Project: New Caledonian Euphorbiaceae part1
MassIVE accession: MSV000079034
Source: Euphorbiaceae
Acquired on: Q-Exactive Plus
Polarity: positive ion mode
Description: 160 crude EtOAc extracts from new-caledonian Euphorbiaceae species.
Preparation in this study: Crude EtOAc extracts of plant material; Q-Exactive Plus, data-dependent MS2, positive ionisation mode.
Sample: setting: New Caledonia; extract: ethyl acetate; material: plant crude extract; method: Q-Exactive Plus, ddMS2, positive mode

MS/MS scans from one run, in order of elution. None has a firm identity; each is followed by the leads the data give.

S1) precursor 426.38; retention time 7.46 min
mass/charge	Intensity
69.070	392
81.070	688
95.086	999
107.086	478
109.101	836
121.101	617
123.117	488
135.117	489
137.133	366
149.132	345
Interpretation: By mass alone: 149.132 C11H17+, 137.133 C10H17+, 109.101 C8H13+, 107.086 C8H11+, 95.086 C7H11+, 81.070 C6H9+, 69.070 C5H9+.

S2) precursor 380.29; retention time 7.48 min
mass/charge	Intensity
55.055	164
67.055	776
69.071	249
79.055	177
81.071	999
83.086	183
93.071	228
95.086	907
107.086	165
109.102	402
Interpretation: By mass alone: 109.102 C8H13+, 107.086 C8H11+.

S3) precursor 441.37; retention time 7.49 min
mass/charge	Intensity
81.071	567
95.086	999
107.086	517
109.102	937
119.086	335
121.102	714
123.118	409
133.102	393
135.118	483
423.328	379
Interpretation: No annotation.

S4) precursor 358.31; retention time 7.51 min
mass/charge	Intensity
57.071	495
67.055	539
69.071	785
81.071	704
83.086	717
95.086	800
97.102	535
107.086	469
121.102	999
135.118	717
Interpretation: No confident match or formula.

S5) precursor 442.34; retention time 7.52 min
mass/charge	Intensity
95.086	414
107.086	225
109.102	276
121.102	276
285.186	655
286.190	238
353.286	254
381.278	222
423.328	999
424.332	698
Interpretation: Ion formula probably C29H45O3+. What was isolated is the M+1 isotope of that ion. Confidence 0.59.

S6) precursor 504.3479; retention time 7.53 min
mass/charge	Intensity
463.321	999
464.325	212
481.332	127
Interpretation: Unassigned.

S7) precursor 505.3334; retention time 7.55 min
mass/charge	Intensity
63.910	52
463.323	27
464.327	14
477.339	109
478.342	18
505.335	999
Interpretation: No annotation.

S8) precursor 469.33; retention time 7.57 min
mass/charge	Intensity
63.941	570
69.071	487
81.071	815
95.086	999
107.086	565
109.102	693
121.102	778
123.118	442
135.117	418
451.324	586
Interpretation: By mass alone: 109.102 C8H13+, 107.086 C8H11+, 95.086 C7H11+.

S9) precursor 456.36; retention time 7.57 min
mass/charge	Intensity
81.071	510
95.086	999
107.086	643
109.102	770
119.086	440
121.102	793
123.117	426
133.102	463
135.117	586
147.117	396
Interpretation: By mass alone: 119.086 C9H11+, 109.102 C8H13+, 107.086 C8H11+.

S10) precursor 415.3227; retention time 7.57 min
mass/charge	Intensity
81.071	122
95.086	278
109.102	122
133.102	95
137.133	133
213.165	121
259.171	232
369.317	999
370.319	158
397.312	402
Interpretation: By mass alone: 137.133 C10H17+, 109.102 C8H13+.

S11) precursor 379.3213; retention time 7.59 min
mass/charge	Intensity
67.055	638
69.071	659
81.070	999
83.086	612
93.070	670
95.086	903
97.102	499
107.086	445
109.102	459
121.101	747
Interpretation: By mass alone: 109.102 C8H13+, 107.086 C8H11+, 97.102 C7H13+, 95.086 C7H11+, 93.070 C7H9+, 83.086 C6H11+, 81.070 C6H9+, 69.071 C5H9+, 67.055 C5H7+.

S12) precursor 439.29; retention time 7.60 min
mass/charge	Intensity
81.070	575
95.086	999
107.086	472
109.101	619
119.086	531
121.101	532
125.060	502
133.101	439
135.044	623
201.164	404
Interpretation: By mass alone: 125.060 C7H9O2+, 119.086 C9H11+, 109.101 C8H13+, 107.086 C8H11+, 95.086 C7H11+, 81.070 C6H9+.

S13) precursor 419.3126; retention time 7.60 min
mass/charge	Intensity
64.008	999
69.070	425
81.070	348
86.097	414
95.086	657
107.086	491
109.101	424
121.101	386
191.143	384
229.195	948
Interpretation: By mass alone: 109.101 C8H13+, 107.086 C8H11+, 95.086 C7H11+, 86.097 C5H12N+, 81.070 C6H9+, 69.070 C5H9+. Often a marker: 86.097 (leucine or isoleucine immonium); isomers are possible.

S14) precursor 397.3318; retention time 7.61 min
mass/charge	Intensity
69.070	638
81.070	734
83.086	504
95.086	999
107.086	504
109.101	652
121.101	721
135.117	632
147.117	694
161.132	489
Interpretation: By mass alone: 161.132 C12H17+, 109.101 C8H13+, 107.086 C8H11+, 95.086 C7H11+, 83.086 C6H11+, 81.070 C6H9+, 69.070 C5H9+.

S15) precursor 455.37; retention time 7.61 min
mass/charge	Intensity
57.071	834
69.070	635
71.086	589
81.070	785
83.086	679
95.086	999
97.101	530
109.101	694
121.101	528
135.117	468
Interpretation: By mass alone: 109.101 C8H13+, 97.101 C7H13+, 95.086 C7H11+, 83.086 C6H11+, 81.070 C6H9+, 71.086 C5H11+, 69.070 C5H9+, 57.071 C4H9+.

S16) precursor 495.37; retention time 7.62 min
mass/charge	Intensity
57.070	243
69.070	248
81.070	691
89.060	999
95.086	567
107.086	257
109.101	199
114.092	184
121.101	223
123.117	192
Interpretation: By mass alone: 114.092 C6H12NO+, 109.101 C8H13+, 107.086 C8H11+, 95.086 C7H11+, 89.060 C4H9O2+, 81.070 C6H9+, 69.070 C5H9+, 57.070 C4H9+. Often a marker: 89.060 (polyethylene glycol unit); isomers are possible.

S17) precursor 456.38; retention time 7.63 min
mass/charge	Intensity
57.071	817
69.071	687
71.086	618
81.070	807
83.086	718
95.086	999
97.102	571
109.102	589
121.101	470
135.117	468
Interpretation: By mass alone: 109.102 C8H13+, 97.102 C7H13+, 95.086 C7H11+, 83.086 C6H11+, 81.070 C6H9+, 71.086 C5H11+, 69.071 C5H9+.

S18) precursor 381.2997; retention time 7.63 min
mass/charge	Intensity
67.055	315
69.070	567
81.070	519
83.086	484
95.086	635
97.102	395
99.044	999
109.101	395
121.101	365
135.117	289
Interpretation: By mass alone: 109.101 C8H13+, 99.044 C5H7O2+, 97.102 C7H13+, 95.086 C7H11+, 83.086 C6H11+, 81.070 C6H9+, 69.070 C5H9+, 67.055 C5H7+.

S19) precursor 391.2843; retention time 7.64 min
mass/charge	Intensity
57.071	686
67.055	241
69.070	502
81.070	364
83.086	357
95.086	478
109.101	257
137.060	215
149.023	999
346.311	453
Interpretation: By mass alone: 109.101 C8H13+, 95.086 C7H11+, 83.086 C6H11+, 81.070 C6H9+, 69.070 C5H9+, 67.055 C5H7+.

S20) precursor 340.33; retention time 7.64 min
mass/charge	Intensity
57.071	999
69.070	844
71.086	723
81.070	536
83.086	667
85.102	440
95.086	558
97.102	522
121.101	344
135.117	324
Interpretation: By mass alone: 97.102 C7H13+, 95.086 C7H11+, 85.102 C6H13+, 83.086 C6H11+, 81.070 C6H9+, 71.086 C5H11+, 69.070 C5H9+, 57.071 C4H9+.

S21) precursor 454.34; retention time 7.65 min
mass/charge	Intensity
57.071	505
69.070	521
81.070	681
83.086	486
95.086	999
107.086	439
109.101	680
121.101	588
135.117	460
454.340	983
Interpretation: The ion is C30H45O3+. What was isolated is the M+1 isotope of that ion. Confidence 0.97.

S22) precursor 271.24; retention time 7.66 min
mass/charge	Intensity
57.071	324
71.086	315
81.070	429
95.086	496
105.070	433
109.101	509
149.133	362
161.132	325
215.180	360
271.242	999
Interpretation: By mass alone: 161.132 C12H17+, 149.133 C11H17+, 109.101 C8H13+, 95.086 C7H11+, 81.070 C6H9+, 71.086 C5H11+.

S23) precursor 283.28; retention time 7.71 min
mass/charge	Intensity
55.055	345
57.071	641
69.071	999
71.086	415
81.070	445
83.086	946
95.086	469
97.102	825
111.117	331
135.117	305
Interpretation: By mass alone: 83.086 C6H11+, 81.070 C6H9+, 71.086 C5H11+, 69.071 C5H9+.

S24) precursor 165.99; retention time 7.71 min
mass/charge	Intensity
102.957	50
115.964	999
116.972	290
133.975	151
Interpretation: Reads as inorganic or metal-containing ion. Confidence 0.80.

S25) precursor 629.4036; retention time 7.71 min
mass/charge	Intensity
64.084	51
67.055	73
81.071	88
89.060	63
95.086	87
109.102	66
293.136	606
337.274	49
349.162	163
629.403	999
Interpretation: By mass alone: 109.102 C8H13+, 95.086 C7H11+, 89.060 C4H9O2+, 81.071 C6H9+, 67.055 C5H7+.

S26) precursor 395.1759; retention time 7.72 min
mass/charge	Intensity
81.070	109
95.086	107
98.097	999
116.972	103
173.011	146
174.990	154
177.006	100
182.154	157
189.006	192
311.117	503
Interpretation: By mass alone: 98.097 C6H12N+, 95.086 C7H11+, 81.070 C6H9+.

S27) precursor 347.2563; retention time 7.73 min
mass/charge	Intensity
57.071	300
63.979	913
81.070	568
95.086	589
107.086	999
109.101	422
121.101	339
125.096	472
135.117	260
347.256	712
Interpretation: By mass alone: 125.096 C8H13O+, 109.101 C8H13+, 107.086 C8H11+, 95.086 C7H11+, 81.070 C6H9+.

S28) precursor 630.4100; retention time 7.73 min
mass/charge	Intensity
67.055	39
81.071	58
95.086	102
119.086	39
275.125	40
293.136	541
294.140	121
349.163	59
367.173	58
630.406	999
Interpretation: By mass alone: 119.086 C9H11+, 95.086 C7H11+, 81.071 C6H9+, 67.055 C5H7+.

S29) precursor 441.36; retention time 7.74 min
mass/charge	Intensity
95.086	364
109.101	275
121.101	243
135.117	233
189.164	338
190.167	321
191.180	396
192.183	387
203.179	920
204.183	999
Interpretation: By mass alone: 109.101 C8H13+, 95.086 C7H11+.

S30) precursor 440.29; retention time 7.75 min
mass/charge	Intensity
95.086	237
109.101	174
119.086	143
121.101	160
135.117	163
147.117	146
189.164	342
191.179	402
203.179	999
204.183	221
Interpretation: By mass alone: 119.086 C9H11+, 109.101 C8H13+, 95.086 C7H11+.

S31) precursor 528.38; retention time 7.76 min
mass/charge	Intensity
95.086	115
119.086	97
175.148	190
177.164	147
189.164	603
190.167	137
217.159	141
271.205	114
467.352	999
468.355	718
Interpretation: By mass alone: 119.086 C9H11+, 95.086 C7H11+.

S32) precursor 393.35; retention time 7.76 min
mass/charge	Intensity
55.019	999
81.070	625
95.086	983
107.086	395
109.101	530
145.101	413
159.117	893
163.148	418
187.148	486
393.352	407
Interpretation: By mass alone: 163.148 C12H19+, 159.117 C12H15+, 145.101 C11H13+, 109.101 C8H13+, 107.086 C8H11+, 95.086 C7H11+, 81.070 C6H9+, 55.019 C3H3O+.

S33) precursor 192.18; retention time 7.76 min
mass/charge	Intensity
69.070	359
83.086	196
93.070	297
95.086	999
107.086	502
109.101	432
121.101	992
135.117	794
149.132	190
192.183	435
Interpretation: No confident match or formula.

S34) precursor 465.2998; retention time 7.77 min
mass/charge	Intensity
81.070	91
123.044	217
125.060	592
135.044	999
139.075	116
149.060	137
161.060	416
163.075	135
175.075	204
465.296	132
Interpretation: By mass alone: 125.060 C7H9O2+, 123.044 C7H7O2+, 81.070 C6H9+.
